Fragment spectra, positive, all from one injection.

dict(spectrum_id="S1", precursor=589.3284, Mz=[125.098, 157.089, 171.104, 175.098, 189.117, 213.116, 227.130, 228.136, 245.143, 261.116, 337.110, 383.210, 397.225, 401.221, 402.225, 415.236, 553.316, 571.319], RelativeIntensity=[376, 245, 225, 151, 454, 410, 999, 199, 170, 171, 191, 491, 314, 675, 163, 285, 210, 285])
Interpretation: Ion formula probably C29H49O12+. RT = 5.6 min.
Fragment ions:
  571.319: C29H47O11+ (loss of H2O)
  415.236: C21H35O8+
  401.221: C20H33O8+
  397.225: C21H33O7+
  383.210: C20H31O7+
  337.110: C13H21O10+
  227.130: C12H19O4+
  175.098: C8H15O4+

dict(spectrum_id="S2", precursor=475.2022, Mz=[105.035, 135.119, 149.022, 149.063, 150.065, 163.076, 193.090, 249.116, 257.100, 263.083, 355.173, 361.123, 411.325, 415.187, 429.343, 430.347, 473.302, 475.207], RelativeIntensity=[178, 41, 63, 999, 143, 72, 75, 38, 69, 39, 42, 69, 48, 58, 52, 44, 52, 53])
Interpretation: Ion formula probably C25H31O9+. Much of the strong signal is not assigned to this ion. RT = 5.7 min

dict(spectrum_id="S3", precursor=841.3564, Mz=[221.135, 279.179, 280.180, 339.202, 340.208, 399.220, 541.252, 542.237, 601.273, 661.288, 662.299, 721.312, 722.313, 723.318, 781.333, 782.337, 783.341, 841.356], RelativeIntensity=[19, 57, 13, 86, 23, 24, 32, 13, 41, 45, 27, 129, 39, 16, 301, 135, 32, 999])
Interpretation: Losses from the precursor: C2H4O2 to 781.333, C6H12O6 to 661.288. RT = 5.7 min

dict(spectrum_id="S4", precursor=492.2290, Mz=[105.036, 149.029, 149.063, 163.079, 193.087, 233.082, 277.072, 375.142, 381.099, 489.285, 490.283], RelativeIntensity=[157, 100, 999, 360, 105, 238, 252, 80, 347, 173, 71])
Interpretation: Ion formula probably C25H34NO9+. This ion alone may not settle the call. Much of the strong signal is not assigned to this ion. RT = 5.7 min

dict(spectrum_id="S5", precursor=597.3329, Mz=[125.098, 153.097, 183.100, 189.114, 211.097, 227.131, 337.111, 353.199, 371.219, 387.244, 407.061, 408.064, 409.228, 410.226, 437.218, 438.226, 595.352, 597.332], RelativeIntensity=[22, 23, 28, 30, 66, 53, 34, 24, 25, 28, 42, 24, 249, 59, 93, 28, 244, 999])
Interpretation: Ion formula probably C29H50NaO11+. RT = 5.7 min.
Fragment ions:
  597.332: precursor
  437.218: C21H34NaO8+
  409.228: C22H33O7+
  371.219: C21H32NaO4+
  353.199: C19H29O6+
  227.131: C12H19O4+
  189.114: C9H17O4+
  125.098: C8H13O+

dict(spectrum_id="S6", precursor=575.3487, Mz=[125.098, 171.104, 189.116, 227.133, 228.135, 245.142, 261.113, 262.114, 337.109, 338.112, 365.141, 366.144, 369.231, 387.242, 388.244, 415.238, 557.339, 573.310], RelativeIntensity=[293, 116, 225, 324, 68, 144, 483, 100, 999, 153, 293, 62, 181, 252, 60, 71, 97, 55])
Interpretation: Ion formula probably C29H51O11+. This scan alone may not settle the call. Confidence 0.69. RT = 5.7 min.
Fragment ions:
  557.339: C29H49O10+ (loss of H2O)
  415.238: C21H35O8+
  387.242: C20H35O7+
  369.231: C20H33O6+
  365.141: C15H25O10+
  261.113: C15H17O4+
  245.142: C12H21O5+
  171.104: C9H15O3+
  125.098: C8H13O+

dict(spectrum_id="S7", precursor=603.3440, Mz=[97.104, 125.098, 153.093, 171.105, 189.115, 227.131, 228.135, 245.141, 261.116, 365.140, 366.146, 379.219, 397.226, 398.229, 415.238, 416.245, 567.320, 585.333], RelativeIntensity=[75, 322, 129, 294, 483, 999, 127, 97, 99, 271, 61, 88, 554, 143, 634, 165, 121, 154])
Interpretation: Ion formula probably C30H51O12+. RT = 5.8 min

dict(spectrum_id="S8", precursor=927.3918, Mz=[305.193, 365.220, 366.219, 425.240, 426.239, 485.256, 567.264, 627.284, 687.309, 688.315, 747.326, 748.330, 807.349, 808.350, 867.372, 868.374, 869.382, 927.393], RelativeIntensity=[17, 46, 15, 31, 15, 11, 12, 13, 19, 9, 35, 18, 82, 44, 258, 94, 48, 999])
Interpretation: Losses from the precursor: C2H4O2 to 867.372, C6H12O6 to 747.326. RT = 5.8 min

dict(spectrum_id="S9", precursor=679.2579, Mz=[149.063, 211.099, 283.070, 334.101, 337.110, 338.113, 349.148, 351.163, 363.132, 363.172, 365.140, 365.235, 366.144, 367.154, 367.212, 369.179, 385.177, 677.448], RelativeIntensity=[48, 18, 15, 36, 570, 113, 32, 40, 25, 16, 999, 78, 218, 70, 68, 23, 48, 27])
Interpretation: Formula candidates: C40H39O10+, score 0.18. RT = 6.0 min

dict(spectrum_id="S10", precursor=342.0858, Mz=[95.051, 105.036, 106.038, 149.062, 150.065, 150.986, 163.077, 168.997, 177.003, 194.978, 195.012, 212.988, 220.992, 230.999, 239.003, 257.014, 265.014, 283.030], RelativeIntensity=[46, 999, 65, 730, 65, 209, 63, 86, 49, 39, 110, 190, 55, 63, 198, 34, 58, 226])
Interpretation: Formula candidates: C10H21N3O6PS+, score 0.26. RT = 6.0 min

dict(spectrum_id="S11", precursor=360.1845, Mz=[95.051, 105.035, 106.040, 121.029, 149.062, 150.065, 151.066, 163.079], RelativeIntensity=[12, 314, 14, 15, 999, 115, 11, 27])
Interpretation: Ion formula probably C20H26NO5+. Confidence 0.53. RT = 6.0 min.
Fragment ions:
  149.062: C9H9O2+
  105.035: C7H5O+

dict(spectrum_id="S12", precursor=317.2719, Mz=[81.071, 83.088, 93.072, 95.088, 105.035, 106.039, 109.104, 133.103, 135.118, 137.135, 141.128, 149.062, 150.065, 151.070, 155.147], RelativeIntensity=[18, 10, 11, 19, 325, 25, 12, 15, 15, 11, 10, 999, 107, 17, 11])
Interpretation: Composition C18H37O4+; not identified further. This scan alone may not settle the call. Much of the strong signal is not assigned to this ion. RT = 6.2 min

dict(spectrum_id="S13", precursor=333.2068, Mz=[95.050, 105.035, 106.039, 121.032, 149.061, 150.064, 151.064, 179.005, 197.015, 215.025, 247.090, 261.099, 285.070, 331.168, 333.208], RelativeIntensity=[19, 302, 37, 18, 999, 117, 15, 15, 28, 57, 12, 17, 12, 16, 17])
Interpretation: Ion formula probably C18H30NaO4+. This ion alone may not settle the call. Confidence 0.83. RT = 6.2 min.
Fragment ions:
  149.061: C9H9O2+
  105.035: C7H5O+

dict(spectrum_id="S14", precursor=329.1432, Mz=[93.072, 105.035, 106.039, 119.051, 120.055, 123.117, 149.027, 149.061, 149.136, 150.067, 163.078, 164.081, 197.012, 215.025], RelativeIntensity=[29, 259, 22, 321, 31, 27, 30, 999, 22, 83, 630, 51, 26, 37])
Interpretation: Formula candidates: C17H21N4OS+, score 0.43. RT = 6.4 min

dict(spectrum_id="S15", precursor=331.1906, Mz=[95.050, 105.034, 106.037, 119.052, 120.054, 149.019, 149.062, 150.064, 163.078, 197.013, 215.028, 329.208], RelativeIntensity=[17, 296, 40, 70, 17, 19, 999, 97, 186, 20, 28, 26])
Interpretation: Tentatively 2-(2-heptoxyethoxy)ethyl benzoate, CCCCCCCOCCOCCOC(=O)c1ccccc1 (C18H28O4, [M+Na]+). Confidence 0.58. RT = 6.4 min.
Fragment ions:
  149.062: C9H9O2+
  105.034: C7H5O+
Candidates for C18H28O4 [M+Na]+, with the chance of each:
  2-(2-heptoxyethoxy)ethyl benzoate, CCCCCCCOCCOCCOC(=O)c1ccccc1 (58%)
  not listed (42%)

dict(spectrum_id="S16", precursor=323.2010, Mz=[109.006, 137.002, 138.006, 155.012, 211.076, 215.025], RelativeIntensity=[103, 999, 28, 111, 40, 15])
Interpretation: [M+H]+ of C15H31O5P, probably butyl 3-dibutoxyphosphorylpropanoate, CCCCOC(=O)CCP(=O)(OCCCC)OCCCC. Confidence 0.72. RT = 6.4 min.
Fragment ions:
  137.002: C3H6O4P+
  109.006: C2H6O3P+
Candidates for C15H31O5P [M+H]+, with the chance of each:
  butyl 3-dibutoxyphosphorylpropanoate, CCCCOC(=O)CCP(=O)(OCCCC)OCCCC (72%)
  not listed (28%)

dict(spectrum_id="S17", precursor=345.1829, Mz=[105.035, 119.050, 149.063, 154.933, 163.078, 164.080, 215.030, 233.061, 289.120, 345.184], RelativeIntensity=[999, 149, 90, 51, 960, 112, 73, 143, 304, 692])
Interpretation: C15H31NaO5P+; most likely C15H31O5P as [M+Na]+. No structure assigned. Likely class: Organic phosphonic acids and derivatives. This scan alone may not settle the call. Confidence 0.72. RT = 6.5 min.
Fragment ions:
  345.184: precursor
  289.120: C11H23NaO5P+ (loss of C4H8)
  119.050: C8H7O+
  105.035: C7H5O+
Candidates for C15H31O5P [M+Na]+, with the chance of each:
  butyl 3-dibutoxyphosphorylpropanoate, CCCCOC(=O)CCP(=O)(OCCCC)OCCCC (33%)
  butyl 2-dibutoxyphosphorylpropanoate, CCCCOC(=O)C(C)P(=O)(OCCCC)OCCCC (5%)
  not listed (62%)

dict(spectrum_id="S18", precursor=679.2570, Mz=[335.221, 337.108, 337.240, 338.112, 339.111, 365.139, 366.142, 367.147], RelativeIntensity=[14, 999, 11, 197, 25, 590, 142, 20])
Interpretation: Ion formula probably C38H40NaO10+. This ion alone may not settle the call. Confidence 0.64. RT = 6.6 min

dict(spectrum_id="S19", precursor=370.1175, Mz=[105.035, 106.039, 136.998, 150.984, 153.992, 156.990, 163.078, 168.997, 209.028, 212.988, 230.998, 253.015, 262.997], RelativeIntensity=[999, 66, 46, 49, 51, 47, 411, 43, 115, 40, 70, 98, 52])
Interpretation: No annotation. RT = 6.6 min

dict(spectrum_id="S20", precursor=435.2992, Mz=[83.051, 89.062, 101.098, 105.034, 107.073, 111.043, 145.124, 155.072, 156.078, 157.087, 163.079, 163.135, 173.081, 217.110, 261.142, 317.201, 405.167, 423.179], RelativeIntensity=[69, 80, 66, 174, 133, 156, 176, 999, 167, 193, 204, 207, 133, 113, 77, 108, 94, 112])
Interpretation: [M+H]+ of C22H42O8, probably Bis[2-(2-butoxyethoxy)ethyl] hexandioate, CCCCOCCOCCOC(=O)CCCCC(=O)OCCOCCOCCCC. Confidence 0.73. RT = 6.7 min.
Fragment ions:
  217.110: C10H17O5+
  173.081: C8H13O4+
  163.135: C8H19O3+
  157.087: C8H13O3+
  155.072: C8H11O3+
  145.124: C8H17O2+
  111.043: C6H7O2+
  105.034: C7H5O+
  83.051: C5H7O+
Candidates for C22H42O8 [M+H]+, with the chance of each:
  Bis[2-(2-butoxyethoxy)ethyl] hexandioate, CCCCOCCOCCOC(=O)CCCCC(=O)OCCOCCOCCCC (73%)
  bis[2-[2-(2-methylpropoxy)ethoxy]ethyl] hexanedioate, CC(C)COCCOCCOC(=O)CCCCC(=O)OCCOCCOCC(C)C (5%)
  not listed (22%)

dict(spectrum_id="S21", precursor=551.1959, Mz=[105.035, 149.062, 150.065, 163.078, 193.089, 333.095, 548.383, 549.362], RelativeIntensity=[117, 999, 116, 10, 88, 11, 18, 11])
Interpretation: Ion formula probably C30H31O10+. This scan alone may not settle the call. Confidence 0.76. RT = 6.7 min.
Fragment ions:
  149.062: C9H9O2+
  105.035: C7H5O+

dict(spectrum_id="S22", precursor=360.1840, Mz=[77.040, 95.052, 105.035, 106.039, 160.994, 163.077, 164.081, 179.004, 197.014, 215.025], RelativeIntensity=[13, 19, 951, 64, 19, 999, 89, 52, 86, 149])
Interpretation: Tentatively Di(propylene glycol) dibenzoate, CC(COCC(C)OC(=O)c1ccccc1)OC(=O)c1ccccc1 (C20H22O5, [M+NH4]+). Confidence 0.62. RT = 6.7 min.
Fragment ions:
  163.077: C10H11O2+
  105.035: C7H5O+
Candidates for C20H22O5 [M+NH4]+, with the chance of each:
  Di(propylene glycol) dibenzoate, CC(COCC(C)OC(=O)c1ccccc1)OC(=O)c1ccccc1 (62%)
  2-(2-benzoyloxypropoxy)propyl benzoate, CC(COC(=O)c1ccccc1)OCC(C)OC(=O)c1ccccc1 (14%)
  2-(1-benzoyloxypropan-2-yloxy)propyl benzoate, CC(COC(=O)c1ccccc1)OC(C)COC(=O)c1ccccc1 (6%)
  3-(3-benzoyloxypropoxy)propyl benzoate, O=C(OCCCOCCCOC(=O)c1ccccc1)c1ccccc1 (4%)
  not listed (14%)

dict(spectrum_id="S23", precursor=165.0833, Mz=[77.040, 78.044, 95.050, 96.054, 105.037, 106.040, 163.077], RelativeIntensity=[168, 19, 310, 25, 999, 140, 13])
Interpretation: Ion formula probably C10H11O2+. The selected precursor is its M+2 isotope peak. RT = 6.8 min

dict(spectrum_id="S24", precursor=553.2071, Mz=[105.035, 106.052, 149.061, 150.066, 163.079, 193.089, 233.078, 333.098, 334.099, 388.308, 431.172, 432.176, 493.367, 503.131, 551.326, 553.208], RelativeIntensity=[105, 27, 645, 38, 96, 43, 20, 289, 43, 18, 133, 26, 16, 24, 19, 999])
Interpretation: C28H34NaO10+; most likely C28H34O10 as [M+Na]+. No structure assigned. Confidence 0.76. RT = 6.8 min.
Fragment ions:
  553.208: precursor
  193.089: C11H13O3+
  149.061: C9H9O2+
  105.035: C7H5O+
Candidates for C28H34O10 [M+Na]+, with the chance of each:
  bis[2-(2-benzoyloxyethoxy)ethyl] hexanedioate, O=C(CCCCC(=O)OCCOCCOC(=O)c1ccccc1)OCCOCCOC(=O)c1ccccc1 (30%)
  not listed (70%)

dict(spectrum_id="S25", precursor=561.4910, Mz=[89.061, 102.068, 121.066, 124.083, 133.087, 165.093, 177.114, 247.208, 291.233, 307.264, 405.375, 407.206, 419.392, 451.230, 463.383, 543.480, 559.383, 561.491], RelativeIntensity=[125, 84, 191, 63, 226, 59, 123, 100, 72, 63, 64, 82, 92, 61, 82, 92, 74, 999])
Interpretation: Composition C36H65O4+; not identified further. This scan alone may not settle the call. Confidence 0.97. RT = 6.9 min.
Fragment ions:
  561.491: precursor
  543.480: C36H63O3+ (loss of H2O)
  463.383: C29H51O4+ (loss of C7H14)
  419.392: C28H51O2+
  405.375: C27H49O2+
  307.264: C20H35O2+
  291.233: C19H31O2+
  247.208: C17H27O+
  165.093: C10H13O2+
  121.066: C8H9O+

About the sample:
Organism or sample type: Homo sapiens
Acquired on: maXis
Preparation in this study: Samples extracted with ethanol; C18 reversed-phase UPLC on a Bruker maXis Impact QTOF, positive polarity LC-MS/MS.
Clinical group: healthy late preterm infant
Material: skin swab
Method: C18 RP-UPLC maXis Impact positive mode
Tags: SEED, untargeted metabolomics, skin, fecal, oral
